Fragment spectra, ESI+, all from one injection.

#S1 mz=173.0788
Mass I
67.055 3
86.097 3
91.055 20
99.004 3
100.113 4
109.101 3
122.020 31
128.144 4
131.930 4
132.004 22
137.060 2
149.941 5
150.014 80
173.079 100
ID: Ion formula C6H14NaO4+; adduct and structure open. Another ion of the same compound would help confirm this. Much of the strong signal is not assigned to this ion. tR 17.7 min.

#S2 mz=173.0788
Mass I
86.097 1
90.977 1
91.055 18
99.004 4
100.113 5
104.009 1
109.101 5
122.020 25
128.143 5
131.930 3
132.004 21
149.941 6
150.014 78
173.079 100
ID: Ion formula C6H14NaO4+; adduct and structure open. Another ion of the same compound would help confirm this. Much of the strong signal is not assigned to this ion. tR 18.1 min.

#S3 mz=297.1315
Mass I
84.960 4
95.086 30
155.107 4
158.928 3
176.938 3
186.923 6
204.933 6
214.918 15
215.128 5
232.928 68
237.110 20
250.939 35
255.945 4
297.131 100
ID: Neutral losses: C2H4O2 to 237.110. Main product ions: 237.110 C11H18NaO4+, 95.086 C7H11+. C13H22NaO6+; most likely C13H22O6 as [M+Na]+. No structure assigned. tR 18.1 min.

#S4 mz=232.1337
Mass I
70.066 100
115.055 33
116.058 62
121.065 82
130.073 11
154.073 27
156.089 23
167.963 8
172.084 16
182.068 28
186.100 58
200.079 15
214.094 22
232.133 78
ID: Main product ions: 121.065 C8H9O+, 70.066 C4H8N+. C14H18NO2+; most likely C14H17NO2 as [M+H]+. No structure assigned. tR 17.4 min.

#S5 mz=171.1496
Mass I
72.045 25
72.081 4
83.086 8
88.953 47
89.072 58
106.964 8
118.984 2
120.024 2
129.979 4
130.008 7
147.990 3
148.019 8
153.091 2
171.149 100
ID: Main product ions: 89.072 C3H9N2O+, 83.086 C6H11+, 72.081 C4H10N+, 72.045 C3H6NO+. Tentatively 3-Cyclohexyl-1,1-dimethylurea, CN(C)C(=O)NC1CCCCC1 (C9H18N2O, [M+H]+). (p = 0.52). tR 18.3 min.
Structure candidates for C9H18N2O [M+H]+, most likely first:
  3-Cyclohexyl-1,1-dimethylurea, CN(C)C(=O)NC1CCCCC1, p=52%
  none of these, p=48%

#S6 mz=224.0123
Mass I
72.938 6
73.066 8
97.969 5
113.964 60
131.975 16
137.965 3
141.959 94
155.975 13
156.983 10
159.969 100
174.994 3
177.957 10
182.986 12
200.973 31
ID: Reads as inorganic or metal-containing ion. (p = 0.80). tR 18.6 min.

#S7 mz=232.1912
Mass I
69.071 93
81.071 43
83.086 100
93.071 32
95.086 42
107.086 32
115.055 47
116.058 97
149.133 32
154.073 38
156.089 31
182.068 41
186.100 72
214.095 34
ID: Fragment formulas: 83.086 C6H11+, 81.071 C6H9+, 69.071 C5H9+. Best ion formula, uncertain: C12H26NO3+. (p = 0.69). tR 17.9 min.

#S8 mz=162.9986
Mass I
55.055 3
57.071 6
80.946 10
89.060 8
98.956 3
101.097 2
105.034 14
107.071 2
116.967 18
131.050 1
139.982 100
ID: Reads as inorganic or metal-containing ion. (p = 0.80). tR 18.3 min.

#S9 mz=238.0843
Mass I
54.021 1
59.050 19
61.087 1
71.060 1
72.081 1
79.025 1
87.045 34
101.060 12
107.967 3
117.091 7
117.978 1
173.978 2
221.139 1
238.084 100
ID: Fragments with one fitting formula: 117.091 C6H13O2+, 101.060 C5H9O2+. No formula scored well. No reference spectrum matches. tR 17.6 min.

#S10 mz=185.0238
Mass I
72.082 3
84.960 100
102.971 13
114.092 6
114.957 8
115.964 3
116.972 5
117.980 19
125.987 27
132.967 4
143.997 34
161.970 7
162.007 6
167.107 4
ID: Reads as inorganic or metal-containing ion. (p = 0.80). tR 17.5 min.

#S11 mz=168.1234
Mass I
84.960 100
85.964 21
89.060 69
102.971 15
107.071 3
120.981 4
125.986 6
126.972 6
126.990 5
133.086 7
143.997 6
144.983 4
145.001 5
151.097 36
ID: Neutral losses: NH3 to 151.097. Main product ions: 151.097 C6H15O4+, 89.060 C4H9O2+. C6H18NO4+; most likely C6H14O4 as [M+NH4]+. No structure assigned. Much of the strong signal is not assigned to this ion. tR 18.6 min.

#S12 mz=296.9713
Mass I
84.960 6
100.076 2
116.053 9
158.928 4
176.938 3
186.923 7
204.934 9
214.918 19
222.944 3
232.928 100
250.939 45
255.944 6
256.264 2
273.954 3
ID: Reads as inorganic or metal-containing ion. (p = 0.80). tR 18.3 min.

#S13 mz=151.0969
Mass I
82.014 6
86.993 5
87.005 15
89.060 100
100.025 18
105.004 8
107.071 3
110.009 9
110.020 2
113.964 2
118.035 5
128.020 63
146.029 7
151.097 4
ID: Likely Triethylene glycol, OCCOCCOCCO (C6H14O4, [M+H]+). Likely class: Organooxygen compounds. (p = 0.80). tR 17.8 min.
Structure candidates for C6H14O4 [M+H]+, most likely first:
  Triethylene glycol, OCCOCCOCCO, p=80%
  none of these, p=20%

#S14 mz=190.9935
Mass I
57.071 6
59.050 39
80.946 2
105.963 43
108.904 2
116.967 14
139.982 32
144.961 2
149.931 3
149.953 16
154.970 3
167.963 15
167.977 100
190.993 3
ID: Reads as inorganic or metal-containing ion. (p = 0.80). tR 18.0 min.

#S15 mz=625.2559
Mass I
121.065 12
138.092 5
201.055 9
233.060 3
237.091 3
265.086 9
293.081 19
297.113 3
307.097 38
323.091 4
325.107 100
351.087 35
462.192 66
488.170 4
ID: Peaks explained: 462.192 C27H28NO6+, 325.107 C19H17O5+, 307.097 C19H15O4+. Likely Grossamide or its isomer, COc1cc(C2Oc3c(OC)cc(C=CC(=O)NCCc4ccc(O)cc4)cc3C2C(=O)NCCc2ccc(O)cc2)ccc1O or a close isomer (C36H36N2O8, [M+H]+). Likely class: 2-arylbenzofuran flavonoids. (p = 0.85). tR 18.2 min.
Structure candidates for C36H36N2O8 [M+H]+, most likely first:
  Grossamide or its isomer, COc1cc(C2Oc3c(OC)cc(C=CC(=O)NCCc4ccc(O)cc4)cc3C2C(=O)NCCc2ccc(O)cc2)ccc1O, p=18%
  COc1cc(C=C(C(=O)NCCc2ccc(O)cc2)C(=Cc2ccc(O)c(OC)c2)C(=O)NCCc2ccc(O)cc2)ccc1O, p=5%
  COc1cc(O)cc(C2Oc3c(OC)cc(C=CC(=O)NCCc4ccc(O)cc4)cc3C2C(=O)NCCc2ccc(O)cc2)c1, p=3%
  none of these, p=74%

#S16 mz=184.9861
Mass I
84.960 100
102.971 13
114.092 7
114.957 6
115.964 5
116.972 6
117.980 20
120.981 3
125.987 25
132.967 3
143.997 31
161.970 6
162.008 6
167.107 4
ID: Reads as inorganic or metal-containing ion. (p = 0.80). tR 18.3 min.

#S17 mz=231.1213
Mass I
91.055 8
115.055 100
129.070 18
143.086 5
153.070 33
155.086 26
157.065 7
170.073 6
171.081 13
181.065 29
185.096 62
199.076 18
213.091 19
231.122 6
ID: Ion formula C14H16NO2+; adduct and structure open. Likely class: Cinnamic acids and derivatives. What was isolated is the M+1 isotope of that ion. (p = 0.95). tR 18.6 min.

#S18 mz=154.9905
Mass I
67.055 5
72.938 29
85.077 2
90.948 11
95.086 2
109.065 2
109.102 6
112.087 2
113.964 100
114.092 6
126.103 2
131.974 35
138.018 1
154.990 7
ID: Reads as inorganic or metal-containing ion. (p = 0.80). tR 17.5 min.

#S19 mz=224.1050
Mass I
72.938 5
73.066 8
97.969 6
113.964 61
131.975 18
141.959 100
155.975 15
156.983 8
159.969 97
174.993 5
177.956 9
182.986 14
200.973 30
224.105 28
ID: Ion formula C13H15NNaO+; adduct and structure open. Another ion of the same compound would help confirm this. Much of the strong signal is not assigned to this ion. tR 17.4 min.

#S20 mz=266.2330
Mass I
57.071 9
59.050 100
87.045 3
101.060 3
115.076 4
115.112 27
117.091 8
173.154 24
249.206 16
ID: Neutral losses: NH3 to 249.206. Assigned ions: 173.154 C10H21O2+, 115.112 C7H15O+, 59.050 C3H7O+. [M+NH4]+ of C13H28O4; a weak lead is Tri(propylene glycol) butyl ether, CCCCOCC(C)OCC(C)OCC(C)O or something close to it. Likely class: Organooxygen compounds. (p = 0.56). tR 18.2 min.
Structure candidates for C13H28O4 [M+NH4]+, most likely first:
  Tri(propylene glycol) butyl ether, CCCCOCC(C)OCC(C)OCC(C)O, p=37%
  3-[3-(3-butoxypropoxy)propoxy]propan-1-ol, CCCCOCCCOCCCOCCCO, p=14%
  none of these, p=49%

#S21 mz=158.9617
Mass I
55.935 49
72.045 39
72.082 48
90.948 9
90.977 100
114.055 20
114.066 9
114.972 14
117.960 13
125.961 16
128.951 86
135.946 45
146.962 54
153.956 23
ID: Reads as inorganic or metal-containing ion. (p = 0.80). tR 17.9 min.

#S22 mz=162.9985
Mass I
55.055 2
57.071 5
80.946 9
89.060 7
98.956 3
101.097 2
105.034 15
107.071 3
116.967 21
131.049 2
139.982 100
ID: Reads as inorganic or metal-containing ion. (p = 0.80). tR 17.9 min.

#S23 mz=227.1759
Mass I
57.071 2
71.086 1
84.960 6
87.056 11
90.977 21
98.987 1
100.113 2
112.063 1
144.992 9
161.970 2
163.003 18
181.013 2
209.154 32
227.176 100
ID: Best ion formula, uncertain: C12H23N2O2+. The call may need more than this one scan. tR 17.6 min.

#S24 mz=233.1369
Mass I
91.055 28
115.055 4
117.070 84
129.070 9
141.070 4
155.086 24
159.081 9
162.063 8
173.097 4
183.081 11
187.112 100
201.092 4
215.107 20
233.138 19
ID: The ion at 117.070 would be the monomer if this is a proton-bound dimer. Fragments with one fitting formula: 129.070 C10H9+, 117.070 C9H9+. No formula scored well. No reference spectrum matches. tR 17.7 min.

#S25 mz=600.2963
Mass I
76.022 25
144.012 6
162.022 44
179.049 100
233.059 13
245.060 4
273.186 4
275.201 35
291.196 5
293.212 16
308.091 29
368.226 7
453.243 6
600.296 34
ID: Main product ions: 293.212 C18H29O3+, 275.201 C18H27O2+, 162.022 C5H8NO3S+, 76.022 C2H6NS+. Best ion formula, uncertain: C28H46N3O9S+. Likely class: Carboxylic acids and derivatives. (p = 0.69). tR 17.6 min.
Structure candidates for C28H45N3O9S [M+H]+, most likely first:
  CCC=CCC=CC(CC(=O)CCCCCCCC(=O)O)SCC(NC(=O)CCC(N)C(=O)O)C(=O)NCC(=O)O (in silico), p=13%
  none of these, p=87%

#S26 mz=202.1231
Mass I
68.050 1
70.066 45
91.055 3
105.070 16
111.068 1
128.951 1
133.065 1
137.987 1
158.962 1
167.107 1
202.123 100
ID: Main product ions: 105.070 C8H9+, 91.055 C7H7+, 70.066 C4H8N+. C13H16NO+; most likely C13H15NO as [M+H]+. No structure assigned. (p = 0.90). tR 17.4 min.
Structure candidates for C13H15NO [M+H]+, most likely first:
  O=C(CCc1ccccc1)N1C=CCC1 (in silico), p=13%
  none of these, p=87%

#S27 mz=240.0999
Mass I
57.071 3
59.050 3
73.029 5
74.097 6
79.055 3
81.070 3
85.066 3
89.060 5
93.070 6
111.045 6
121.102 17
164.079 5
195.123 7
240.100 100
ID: Fragments with one fitting formula: 121.102 C9H13+, 111.045 C6H7O2+, 93.070 C7H9+, 89.060 C4H9O2+, 81.070 C6H9+. Possible markers: 89.060 (polyethylene glycol unit). No formula scored well. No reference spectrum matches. tR 18.3 min.

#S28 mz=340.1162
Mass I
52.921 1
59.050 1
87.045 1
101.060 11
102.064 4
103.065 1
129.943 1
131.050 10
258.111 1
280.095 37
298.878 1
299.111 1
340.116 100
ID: Neutral losses: C2H4O2 to 280.095. Main product ions: 280.095 C15H15NNaO3+, 131.050 C9H7O+, 101.060 C5H9O2+. C17H19NNaO5+; most likely C17H19NO5 as [M+Na]+. No structure assigned. (p = 0.82). tR 18.2 min.
Structure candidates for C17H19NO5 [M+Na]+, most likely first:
  Dubinine, COc1c2c(nc3ccccc13)OC(C(C)(O)COC(C)=O)C2, p=19%
  CC(=O)OC1CN(C(=O)C=Cc2ccccc2)CC1OC(C)=O, p=8%
  none of these, p=73%

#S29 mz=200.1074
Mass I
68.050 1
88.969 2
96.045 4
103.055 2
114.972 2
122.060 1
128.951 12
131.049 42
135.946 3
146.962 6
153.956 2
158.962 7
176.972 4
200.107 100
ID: Best ion formula, uncertain: C13H14NO+. The call may need more than this one scan. (p = 0.82). tR 17.9 min.

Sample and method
Organism: Piper sarmentosum
MS platform: Q Exactive
Material: stem
Project: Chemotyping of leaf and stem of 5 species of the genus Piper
